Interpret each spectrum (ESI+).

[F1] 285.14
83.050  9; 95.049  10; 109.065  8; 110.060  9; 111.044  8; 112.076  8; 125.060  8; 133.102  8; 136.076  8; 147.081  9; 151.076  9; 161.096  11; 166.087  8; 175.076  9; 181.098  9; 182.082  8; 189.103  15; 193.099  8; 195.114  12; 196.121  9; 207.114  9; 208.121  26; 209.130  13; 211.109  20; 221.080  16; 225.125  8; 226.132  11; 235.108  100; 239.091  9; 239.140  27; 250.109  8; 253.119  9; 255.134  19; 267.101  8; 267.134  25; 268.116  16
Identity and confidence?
Low-mass fragments fit 166.087 C9H12NO2+, 136.076 C8H10NO+, 133.102 C10H13+, 112.076 C6H10NO+, 110.060 C6H8NO+, 83.050 C5H7O+. RT = 133 s

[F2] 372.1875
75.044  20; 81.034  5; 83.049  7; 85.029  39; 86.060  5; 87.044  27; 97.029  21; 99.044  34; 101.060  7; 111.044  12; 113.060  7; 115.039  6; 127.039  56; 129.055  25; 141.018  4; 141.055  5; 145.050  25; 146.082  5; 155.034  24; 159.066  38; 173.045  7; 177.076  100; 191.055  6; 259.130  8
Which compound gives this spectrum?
Low-mass fragments fit 159.066 C7H11O4+, 155.034 C7H7O4+, 146.082 C6H12NO3+, 145.050 C6H9O4+, 141.055 C7H9O3+, 129.055 C6H9O3+, 127.039 C6H7O3+, 115.039 C5H7O3+, 113.060 C6H9O2+, 111.044 C6H7O2+, 101.060 C5H9O2+, 99.044 C5H7O2+, 97.029 C5H5O2+, 87.044 C4H7O2+, 85.029 C4H5O2+, 83.049 C5H7O+, 81.034 C5H5O+, 75.044 C3H7O2+. RT = 57 s

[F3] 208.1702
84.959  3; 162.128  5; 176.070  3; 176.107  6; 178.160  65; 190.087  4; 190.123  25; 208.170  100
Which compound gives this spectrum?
Low-mass fragments fit 162.128 C11H16N+. RT = 179 s

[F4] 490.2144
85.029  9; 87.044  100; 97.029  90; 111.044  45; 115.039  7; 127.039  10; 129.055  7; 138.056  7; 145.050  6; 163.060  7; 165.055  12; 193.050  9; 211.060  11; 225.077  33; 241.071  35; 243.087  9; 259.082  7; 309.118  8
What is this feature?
Low-mass fragments fit 163.060 C6H11O5+, 145.050 C6H9O4+, 138.056 C7H8NO2+, 129.055 C6H9O3+, 127.039 C6H7O3+, 115.039 C5H7O3+, 111.044 C6H7O2+, 97.029 C5H5O2+, 87.044 C4H7O2+, 85.029 C4H5O2+. RT = 84 s

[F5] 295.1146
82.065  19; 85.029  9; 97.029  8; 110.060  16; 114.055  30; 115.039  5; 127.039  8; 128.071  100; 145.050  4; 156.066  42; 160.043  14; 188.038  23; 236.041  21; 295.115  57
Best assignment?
Low-mass fragments fit 156.066 C7H10NO3+, 128.071 C6H10NO2+, 127.039 C6H7O3+, 114.055 C5H8NO2+, 97.029 C5H5O2+, 85.029 C4H5O2+, 82.065 C5H8N+. RT = 51 s

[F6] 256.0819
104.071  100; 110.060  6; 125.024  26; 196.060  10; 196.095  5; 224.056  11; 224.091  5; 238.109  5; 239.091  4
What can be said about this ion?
Low-mass fragments fit 125.024 C6H5O3+, 110.060 C6H8NO+, 104.071 C4H10NO2+. RT = 200 s

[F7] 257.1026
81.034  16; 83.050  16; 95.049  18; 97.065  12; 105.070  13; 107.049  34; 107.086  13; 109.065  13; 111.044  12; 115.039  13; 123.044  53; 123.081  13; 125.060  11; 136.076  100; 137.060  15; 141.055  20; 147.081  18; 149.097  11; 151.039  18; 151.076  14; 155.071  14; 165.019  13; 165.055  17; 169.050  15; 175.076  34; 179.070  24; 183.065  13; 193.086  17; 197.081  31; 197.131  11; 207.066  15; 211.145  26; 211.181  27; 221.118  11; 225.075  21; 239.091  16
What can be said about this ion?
Low-mass fragments fit 155.071 C8H11O3+, 151.076 C9H11O2+, 149.097 C10H13O+, 141.055 C7H9O3+, 137.060 C8H9O2+, 136.076 C8H10NO+, 125.060 C7H9O2+, 123.081 C8H11O+, 123.044 C7H7O2+, 115.039 C5H7O3+, 111.044 C6H7O2+, 109.065 C7H9O+, 107.086 C8H11+, 107.049 C7H7O+, 105.070 C8H9+, 97.065 C6H9O+, 95.049 C6H7O+, 83.050 C5H7O+, 81.034 C5H5O+. Often a marker: 136.076 (tyrosine immonium); isomers are possible. RT = 171 s

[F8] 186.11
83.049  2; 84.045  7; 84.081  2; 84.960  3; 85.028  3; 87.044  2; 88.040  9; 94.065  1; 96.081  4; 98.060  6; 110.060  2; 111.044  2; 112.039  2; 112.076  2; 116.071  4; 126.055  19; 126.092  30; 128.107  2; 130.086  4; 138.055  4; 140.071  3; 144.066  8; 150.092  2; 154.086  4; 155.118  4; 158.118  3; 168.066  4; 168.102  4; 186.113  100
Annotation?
Low-mass fragments fit 140.071 C7H10NO2+, 130.086 C6H12NO2+, 126.055 C6H8NO2+, 116.071 C5H10NO2+, 112.076 C6H10NO+, 112.039 C5H6NO2+, 110.060 C6H8NO+. RT = 80 s

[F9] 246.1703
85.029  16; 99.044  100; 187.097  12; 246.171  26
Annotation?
Low-mass fragments fit 99.044 C5H7O2+, 85.029 C4H5O2+. RT = 201 s

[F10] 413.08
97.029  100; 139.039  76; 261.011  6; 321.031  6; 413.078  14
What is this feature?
Low-mass fragments fit 139.039 C7H7O3+, 97.029 C5H5O2+. RT = 145 s

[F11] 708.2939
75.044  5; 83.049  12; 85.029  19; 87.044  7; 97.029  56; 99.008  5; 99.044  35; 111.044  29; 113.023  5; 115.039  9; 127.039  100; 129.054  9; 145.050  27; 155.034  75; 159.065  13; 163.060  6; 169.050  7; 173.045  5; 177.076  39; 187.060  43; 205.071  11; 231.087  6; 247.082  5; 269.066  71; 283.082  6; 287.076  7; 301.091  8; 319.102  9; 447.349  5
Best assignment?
Low-mass fragments fit 169.050 C8H9O4+, 163.060 C6H11O5+, 159.065 C7H11O4+, 155.034 C7H7O4+, 145.050 C6H9O4+, 129.054 C6H9O3+, 127.039 C6H7O3+, 115.039 C5H7O3+, 111.044 C6H7O2+, 99.044 C5H7O2+, 97.029 C5H5O2+, 87.044 C4H7O2+, 85.029 C4H5O2+, 83.049 C5H7O+, 75.044 C3H7O2+. RT = 123 s

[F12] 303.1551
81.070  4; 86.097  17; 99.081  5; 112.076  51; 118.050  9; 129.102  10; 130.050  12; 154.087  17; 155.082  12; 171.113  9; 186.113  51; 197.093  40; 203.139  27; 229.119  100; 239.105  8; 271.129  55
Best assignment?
Low-mass fragments fit 171.113 C8H15N2O2+, 155.082 C7H11N2O2+, 154.087 C8H12NO2+, 130.050 C5H8NO3+, 129.102 C6H13N2O+, 118.050 C4H8NO3+, 112.076 C6H10NO+, 86.097 C5H12N+. Often a marker: 86.097 (leucine or isoleucine immonium); isomers are possible. RT = 205 s

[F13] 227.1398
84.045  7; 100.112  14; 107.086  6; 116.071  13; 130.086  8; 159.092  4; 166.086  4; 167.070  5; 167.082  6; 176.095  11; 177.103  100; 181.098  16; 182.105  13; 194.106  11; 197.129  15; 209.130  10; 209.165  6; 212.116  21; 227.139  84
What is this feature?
Low-mass fragments fit 167.082 C8H11N2O2+, 130.086 C6H12NO2+, 116.071 C5H10NO2+, 107.086 C8H11+, 100.112 C6H14N+, 84.045 C4H6NO+. RT = 100 s

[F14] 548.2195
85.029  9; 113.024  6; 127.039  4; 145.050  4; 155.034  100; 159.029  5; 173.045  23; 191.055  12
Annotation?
Low-mass fragments fit 173.045 C7H9O5+, 159.029 C6H7O5+, 155.034 C7H7O4+, 113.024 C5H5O3+, 85.029 C4H5O2+. RT = 119 s

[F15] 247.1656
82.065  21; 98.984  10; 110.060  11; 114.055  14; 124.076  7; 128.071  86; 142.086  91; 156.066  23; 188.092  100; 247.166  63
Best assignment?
Low-mass fragments fit 142.086 C7H12NO2+, 128.071 C6H10NO2+, 114.055 C5H8NO2+, 82.065 C5H8N+. RT = 37 s

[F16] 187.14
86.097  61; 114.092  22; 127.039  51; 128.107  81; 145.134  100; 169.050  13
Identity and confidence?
Unknown. RT = 132 s

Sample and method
Source given for the study: environmental samples
Instrument: Q Exactive
Preparation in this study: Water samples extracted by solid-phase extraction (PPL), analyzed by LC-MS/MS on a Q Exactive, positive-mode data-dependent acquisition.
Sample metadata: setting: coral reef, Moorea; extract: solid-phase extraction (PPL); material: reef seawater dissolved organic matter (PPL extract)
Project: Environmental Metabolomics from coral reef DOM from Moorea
